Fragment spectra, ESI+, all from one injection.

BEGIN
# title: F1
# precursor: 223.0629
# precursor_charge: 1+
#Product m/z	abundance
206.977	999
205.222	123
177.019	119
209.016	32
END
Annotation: Likely siloxane background ion. This scan alone may not settle the call. (p = 0.93). tR 31.8 min.

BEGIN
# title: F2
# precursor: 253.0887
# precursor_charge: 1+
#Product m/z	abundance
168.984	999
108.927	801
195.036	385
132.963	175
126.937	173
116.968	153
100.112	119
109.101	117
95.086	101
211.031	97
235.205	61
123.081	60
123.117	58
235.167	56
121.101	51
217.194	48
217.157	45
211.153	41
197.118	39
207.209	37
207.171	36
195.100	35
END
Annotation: Small ions: 123.117 C9H15+, 123.081 C8H11O+, 121.101 C9H13+, 109.101 C8H13+, 95.086 C7H11+. Formula: undetermined. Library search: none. tR 31.9 min.

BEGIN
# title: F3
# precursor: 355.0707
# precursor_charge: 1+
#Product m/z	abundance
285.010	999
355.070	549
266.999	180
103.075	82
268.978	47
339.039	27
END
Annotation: Likely siloxane background ion. (p = 0.95). tR 31.6 min.

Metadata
Organism: Mus musculus
Mass spectrometer: LTQ Orbitrap Velos
This injection: method: lipidomics LC-MS/MS positive mode, LTQ Orbitrap Velos; time: 2 days; material: lung
Title: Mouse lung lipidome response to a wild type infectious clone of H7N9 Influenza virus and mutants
